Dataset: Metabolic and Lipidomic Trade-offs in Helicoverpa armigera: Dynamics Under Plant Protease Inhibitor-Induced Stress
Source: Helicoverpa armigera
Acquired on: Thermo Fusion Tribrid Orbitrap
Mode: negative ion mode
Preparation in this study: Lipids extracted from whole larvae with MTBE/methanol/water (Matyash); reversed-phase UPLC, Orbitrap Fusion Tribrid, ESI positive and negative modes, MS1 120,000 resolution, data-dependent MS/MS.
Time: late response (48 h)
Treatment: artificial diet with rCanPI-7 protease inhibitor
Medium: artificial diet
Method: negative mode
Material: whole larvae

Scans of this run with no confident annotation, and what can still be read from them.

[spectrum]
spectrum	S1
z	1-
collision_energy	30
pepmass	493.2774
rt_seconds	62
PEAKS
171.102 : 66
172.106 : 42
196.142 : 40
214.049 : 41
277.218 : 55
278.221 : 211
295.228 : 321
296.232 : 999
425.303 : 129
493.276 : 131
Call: Composition C23H43NO8P-; not identified further. What was isolated is the M+1 isotope of that ion.

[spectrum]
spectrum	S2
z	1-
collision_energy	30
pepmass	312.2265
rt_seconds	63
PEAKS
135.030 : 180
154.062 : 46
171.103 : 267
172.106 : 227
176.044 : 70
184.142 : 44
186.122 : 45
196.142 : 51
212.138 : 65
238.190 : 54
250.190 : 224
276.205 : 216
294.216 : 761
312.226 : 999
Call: Composition C18H31O4-; not identified further. What was isolated is the M+1 isotope of that ion.

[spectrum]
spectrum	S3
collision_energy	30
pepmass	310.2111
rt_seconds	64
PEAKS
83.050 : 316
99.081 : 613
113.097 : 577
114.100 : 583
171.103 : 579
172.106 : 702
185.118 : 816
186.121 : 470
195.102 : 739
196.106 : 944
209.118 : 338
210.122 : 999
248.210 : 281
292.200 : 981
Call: Composition C18H29O4-; not identified further. What was isolated is the M+1 isotope of that ion.

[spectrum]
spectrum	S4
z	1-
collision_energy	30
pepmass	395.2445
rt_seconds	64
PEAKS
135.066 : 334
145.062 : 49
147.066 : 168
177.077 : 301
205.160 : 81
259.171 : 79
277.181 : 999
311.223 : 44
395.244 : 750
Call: Tentatively CC(C)(C)c1cc(CCC(=O)OCC(CO)(CO)CO)cc(C(C)(C)C)c1O (C22H36O6, [M-H]-). Confidence 0.68.
Annotated peaks: 135.066: C5H11O4-; 147.066: C6H11O4-; 177.077: C7H13O5-; 205.160: C14H21O-; 259.171: C17H23O2-; 277.181: C17H25O3-; 311.223: C18H31O4-; 395.244: C22H35O6- precursor
Candidates for C22H36O6 [M-H]-, with the chance of each: 0.68 CC(C)(C)c1cc(CCC(=O)OCC(CO)(CO)CO)cc(C(C)(C)C)c1O; 0.32 not listed

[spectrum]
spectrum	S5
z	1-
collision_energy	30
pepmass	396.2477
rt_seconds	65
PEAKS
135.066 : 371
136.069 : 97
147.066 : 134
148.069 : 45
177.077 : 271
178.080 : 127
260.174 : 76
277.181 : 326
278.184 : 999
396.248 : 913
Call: Tentative composition C22H35O6-. What was isolated is the M+1 isotope of that ion.

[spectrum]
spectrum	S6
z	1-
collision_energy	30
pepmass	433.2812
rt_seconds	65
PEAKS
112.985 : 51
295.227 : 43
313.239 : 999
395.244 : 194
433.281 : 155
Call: A weak lead: MG 18:1;O2, C21H40O6, [M+HCOO]-. Confidence 0.66.
Annotated peaks: 295.227: C18H31O3-; 313.239: C18H33O4-; 433.281: C22H41O8- precursor

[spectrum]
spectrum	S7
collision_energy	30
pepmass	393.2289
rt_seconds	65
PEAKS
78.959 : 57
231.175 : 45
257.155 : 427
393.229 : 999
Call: Tentative composition C22H33O6-. Confidence 0.52.
Annotated peaks: 231.175: C16H23O-; 257.155: C17H21O2-; 393.229: C22H33O6- precursor

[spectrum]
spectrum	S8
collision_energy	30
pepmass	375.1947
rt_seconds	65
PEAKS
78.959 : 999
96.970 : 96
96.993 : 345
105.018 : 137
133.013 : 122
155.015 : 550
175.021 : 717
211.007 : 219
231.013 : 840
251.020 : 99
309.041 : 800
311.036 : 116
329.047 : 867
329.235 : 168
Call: Likely formula C18H33O6P ([M-H]-, ion C18H32O6P-). Much of the strong signal is not assigned to this ion. The spectrum may be mixed.

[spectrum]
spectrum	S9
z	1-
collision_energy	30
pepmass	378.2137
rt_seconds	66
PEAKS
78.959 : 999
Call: Tentative composition C18H34O6P-. What was isolated is the M+1 isotope of that ion. Confidence 0.79.

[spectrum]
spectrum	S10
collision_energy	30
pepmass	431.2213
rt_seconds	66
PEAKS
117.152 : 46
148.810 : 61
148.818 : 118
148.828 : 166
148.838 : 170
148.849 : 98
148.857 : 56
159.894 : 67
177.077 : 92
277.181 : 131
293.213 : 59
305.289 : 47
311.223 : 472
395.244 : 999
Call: Tentatively CC(C)(C)c1cc(CCC(=O)OCC(CO)(CO)CO)cc(C(C)(C)C)c1O (C22H36O6, [M+Cl]-). This ion alone may not settle the call. Confidence 0.62. The spectrum may be mixed.
Annotated peaks: 177.077: C7H13O5-; 277.181: C17H25O3-; 293.213: C18H29O3-; 311.223: C18H31O4-; 395.244: C22H35O6-

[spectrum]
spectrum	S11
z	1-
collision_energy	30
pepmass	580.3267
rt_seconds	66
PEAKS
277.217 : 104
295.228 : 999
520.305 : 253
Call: A weak lead: LPC 18:2;O, C26H50NO8P, [M+HCOO]-. Confidence 0.95.
Annotated peaks: 277.217: C18H29O2-; 295.228: C18H31O3-; 520.305: C25H47NO8P-

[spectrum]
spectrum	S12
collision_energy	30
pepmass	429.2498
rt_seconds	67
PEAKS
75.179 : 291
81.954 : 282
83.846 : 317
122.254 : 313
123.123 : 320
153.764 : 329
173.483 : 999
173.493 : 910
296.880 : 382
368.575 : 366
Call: Tentative composition C22H37O8-. A better scan would help confirm this. Much of the strong signal is not assigned to this ion.

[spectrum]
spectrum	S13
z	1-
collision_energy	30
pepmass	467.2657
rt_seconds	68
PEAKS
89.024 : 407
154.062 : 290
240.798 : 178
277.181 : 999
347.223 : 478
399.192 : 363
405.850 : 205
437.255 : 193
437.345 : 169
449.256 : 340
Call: Tentative composition C25H39O8-. Confidence 0.68.
Annotated peaks: 89.024: C3H5O3-; 277.181: C17H25O3-; 347.223: C21H31O4-; 437.255: C24H37O7-; 449.256: C25H37O7-

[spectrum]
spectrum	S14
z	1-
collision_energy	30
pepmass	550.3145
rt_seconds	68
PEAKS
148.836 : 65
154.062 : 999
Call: Tentative composition C26H49NO9P-. This ion alone may not settle the call.

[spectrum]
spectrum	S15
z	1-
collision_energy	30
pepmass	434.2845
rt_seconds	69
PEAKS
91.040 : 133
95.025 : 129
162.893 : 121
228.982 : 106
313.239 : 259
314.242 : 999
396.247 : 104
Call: Composition C22H41O8-; not identified further. What was isolated is the M+1 isotope of that ion.

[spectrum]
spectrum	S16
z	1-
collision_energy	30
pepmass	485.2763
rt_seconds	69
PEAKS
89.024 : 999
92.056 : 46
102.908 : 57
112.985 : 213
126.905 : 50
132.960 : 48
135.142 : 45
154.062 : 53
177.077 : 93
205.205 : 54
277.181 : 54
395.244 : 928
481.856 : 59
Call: Unknown.

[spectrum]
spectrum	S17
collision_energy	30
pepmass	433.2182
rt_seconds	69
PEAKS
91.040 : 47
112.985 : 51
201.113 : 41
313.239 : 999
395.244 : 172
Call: Tentative composition C22H36ClO6-. What was isolated is the M+2 isotope of that ion. Confidence 0.60. The spectrum may be mixed.

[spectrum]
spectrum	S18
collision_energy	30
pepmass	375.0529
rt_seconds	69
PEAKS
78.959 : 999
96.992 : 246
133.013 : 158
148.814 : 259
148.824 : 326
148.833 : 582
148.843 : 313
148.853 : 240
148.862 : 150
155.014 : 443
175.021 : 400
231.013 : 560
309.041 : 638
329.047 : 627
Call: Losses from the precursor: CH2O2 to 329.047.

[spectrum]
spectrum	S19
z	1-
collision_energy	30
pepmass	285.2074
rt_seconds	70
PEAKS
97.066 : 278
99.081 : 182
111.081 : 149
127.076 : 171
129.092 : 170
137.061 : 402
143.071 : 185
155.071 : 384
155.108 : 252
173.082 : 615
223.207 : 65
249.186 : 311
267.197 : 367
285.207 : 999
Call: Likely formula C16H30O4 ([M-H]-, ion C16H29O4-). Likely class: Fatty Acyls. Confidence 1.00.
Annotated peaks: 97.066: C6H9O-; 99.081: C6H11O-; 111.081: C7H11O-; 127.076: C7H11O2-; 129.092: C7H13O2-; 137.061: C8H9O2-; 143.071: C7H11O3-; 155.071: C8H11O3-; 155.108: C9H15O2-; 173.082: C8H13O4-; 223.207: C15H27O-; 249.186: C16H25O2-; 267.197: C16H27O3-; 285.207: C16H29O4- precursor

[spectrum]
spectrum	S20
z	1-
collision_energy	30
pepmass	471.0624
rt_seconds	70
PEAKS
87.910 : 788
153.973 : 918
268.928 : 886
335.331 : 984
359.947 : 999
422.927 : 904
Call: Reads as inorganic or metal-containing ion. Confidence 0.65.

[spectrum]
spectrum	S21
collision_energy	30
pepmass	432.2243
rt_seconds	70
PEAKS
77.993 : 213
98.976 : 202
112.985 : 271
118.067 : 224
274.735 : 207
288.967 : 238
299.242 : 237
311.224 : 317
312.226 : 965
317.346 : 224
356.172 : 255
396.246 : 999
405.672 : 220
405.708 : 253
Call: Tentative composition C22H36ClO6-. What was isolated is the M+1 isotope of that ion. The spectrum may be mixed.

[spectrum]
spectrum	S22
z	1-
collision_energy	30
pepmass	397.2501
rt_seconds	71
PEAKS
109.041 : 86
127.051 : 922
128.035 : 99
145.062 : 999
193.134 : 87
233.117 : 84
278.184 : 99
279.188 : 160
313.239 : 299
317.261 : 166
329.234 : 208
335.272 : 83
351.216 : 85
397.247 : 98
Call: No confident match or formula. The spectrum may be mixed.

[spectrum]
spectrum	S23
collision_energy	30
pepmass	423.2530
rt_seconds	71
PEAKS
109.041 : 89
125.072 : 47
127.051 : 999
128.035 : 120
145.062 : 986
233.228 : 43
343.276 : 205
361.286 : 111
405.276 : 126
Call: No confident match or formula. The spectrum may be mixed.

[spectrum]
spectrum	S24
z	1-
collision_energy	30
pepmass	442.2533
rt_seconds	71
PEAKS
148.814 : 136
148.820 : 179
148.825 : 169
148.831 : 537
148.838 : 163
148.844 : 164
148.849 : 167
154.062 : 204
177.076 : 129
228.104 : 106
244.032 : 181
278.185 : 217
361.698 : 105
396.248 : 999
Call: Composition C23H37O8-; not identified further. What was isolated is the M+1 isotope of that ion.

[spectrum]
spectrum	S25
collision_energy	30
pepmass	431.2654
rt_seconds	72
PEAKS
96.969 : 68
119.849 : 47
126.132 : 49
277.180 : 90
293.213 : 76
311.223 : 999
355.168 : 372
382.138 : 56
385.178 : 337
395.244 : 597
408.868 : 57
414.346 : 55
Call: Tentative composition C22H39O8-. A better scan would help confirm this. Confidence 0.87. The spectrum may be mixed.
Annotated peaks: 293.213: C18H29O3-; 311.223: C18H31O4-; 395.244: C22H35O6-

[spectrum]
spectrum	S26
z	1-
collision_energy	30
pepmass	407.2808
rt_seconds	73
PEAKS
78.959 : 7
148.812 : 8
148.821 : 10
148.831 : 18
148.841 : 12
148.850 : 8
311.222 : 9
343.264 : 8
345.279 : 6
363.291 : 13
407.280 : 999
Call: Composition C24H39O5-; not identified further.

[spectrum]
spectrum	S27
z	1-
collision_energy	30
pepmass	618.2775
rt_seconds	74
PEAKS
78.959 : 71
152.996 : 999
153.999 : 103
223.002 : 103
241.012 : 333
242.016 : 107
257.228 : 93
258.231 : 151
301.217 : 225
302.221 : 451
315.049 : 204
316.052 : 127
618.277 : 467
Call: Composition C29H46O12P-; not identified further. Likely class: Glycerophospholipids. What was isolated is the M+1 isotope of that ion. Confidence 0.98.

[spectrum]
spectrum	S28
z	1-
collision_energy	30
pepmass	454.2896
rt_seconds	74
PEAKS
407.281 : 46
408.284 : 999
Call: Composition C25H41O7-; not identified further. What was isolated is the M+1 isotope of that ion.

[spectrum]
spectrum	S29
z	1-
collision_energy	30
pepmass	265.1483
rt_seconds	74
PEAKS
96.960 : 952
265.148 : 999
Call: Likely formula C12H26O4S ([M-H]-, ion C12H25O4S-). Likely class: Organic sulfuric acids and derivatives. A better scan would help confirm this. Confidence 0.79.
Annotated peaks: 96.960: HO4S-; 265.148: C12H25O4S- precursor
Candidates for C12H26O4S [M-H]-, with the chance of each: 0.30 Dodecyl sulfate, CCCCCCCCCCCCOS(=O)(=O)O; 0.04 dodecan-5-yl hydrogen sulfate, CCCCCCCC(CCCC)OS(=O)(=O)O; 0.04 2-butyloctyl hydrogen sulfate, CCCCCCC(CCCC)COS(=O)(=O)O; 0.03 dodecan-4-yl hydrogen sulfate, CCCCCCCCC(CCC)OS(=O)(=O)O; 0.59 not listed
